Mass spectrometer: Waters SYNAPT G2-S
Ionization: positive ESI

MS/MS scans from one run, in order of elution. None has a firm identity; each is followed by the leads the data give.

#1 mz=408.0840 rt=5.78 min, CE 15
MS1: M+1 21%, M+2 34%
167.073:48 230.037:353[C13H9ClNO+] 232.033:109 233.114:43 258.032:828[C14H9ClNO2+] 259.036:110 260.029:286 261.033:51 286.026:999[C15H9ClNO3+] 287.030:180 288.024:335 289.029:43 304.037:187[C15H11ClNO4+] 306.034:74[C18H9ClNO2+]
Call: [M+H]+ of C19H18ClNO7; a weak lead is CCOC(=O)c1c(COCC(=O)O)nc(C)c(C(=O)O)c1-c1ccccc1Cl or something close to it. Likely class: Benzene and substituted derivatives.
Ranked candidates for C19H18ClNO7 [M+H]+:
  CCOC(=O)c1c(COCC(=O)O)nc(C)c(C(=O)O)c1-c1ccccc1Cl (0.31)
  other (0.69)

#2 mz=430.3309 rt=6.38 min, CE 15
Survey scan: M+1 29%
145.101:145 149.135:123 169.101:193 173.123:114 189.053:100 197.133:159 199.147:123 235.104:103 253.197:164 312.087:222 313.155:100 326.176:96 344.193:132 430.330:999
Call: Best ion formula, uncertain: C27H44NO3+.

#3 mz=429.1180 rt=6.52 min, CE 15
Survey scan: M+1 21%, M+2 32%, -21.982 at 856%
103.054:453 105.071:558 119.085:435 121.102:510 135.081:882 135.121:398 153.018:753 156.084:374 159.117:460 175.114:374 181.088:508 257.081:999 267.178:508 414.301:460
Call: Best ion formula, uncertain: C20H22NaO9+. A better scan would help confirm this.

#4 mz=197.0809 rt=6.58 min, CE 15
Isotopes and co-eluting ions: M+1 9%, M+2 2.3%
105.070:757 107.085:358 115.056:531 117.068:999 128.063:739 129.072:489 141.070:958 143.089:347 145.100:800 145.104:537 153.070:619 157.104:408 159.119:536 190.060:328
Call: Best ion formula, uncertain: C10H13O4+. Much of the strong signal is not assigned to this ion.

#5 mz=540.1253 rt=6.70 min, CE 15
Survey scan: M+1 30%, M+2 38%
230.039:185[C13H9ClNO+] 258.030:215 260.025:263 286.019:473[C10H8NO9+] 286.028:779 288.024:395 318.052:614[C16H13ClNO4+] 323.241:233 335.080:224 363.248:313 364.095:999[C18H19ClNO5+] 366.083:227 367.287:548 426.792:236
Call: Likely formula C24H26ClNO11 ([M+H]+, ion C24H27ClNO11+). Likely class: Organooxygen compounds. A better scan would help confirm this.
Ranked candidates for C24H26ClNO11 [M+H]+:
  CCOC(=O)c1c(COC2OC(C(=O)O)C(O)C(O)C2O)nc(C)c(C(=O)OC)c1-c1ccccc1Cl (in silico) (0.14)
  other (0.86)

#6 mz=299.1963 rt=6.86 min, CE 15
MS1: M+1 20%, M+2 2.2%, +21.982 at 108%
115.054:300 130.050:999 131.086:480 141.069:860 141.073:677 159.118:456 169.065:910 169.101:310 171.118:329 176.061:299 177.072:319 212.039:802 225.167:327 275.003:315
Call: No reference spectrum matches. No confident formula. By mass alone: 131.086 C10H11+, 130.050 C5H8NO3+.

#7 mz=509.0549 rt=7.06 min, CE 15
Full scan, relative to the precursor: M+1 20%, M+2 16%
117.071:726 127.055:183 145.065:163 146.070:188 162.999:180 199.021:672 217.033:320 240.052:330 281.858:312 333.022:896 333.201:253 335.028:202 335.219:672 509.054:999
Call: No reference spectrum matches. No confident formula. Neutral losses: C6H8O6 to 333.022. By mass alone: 127.055 C10H7+, 117.071 C9H9+.

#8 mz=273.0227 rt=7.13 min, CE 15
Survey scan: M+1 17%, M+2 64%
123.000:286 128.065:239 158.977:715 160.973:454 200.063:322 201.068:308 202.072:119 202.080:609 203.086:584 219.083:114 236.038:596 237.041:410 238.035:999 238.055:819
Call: Best ion formula, uncertain: C16H11Cl2+. Much of the strong signal is not assigned to this ion.
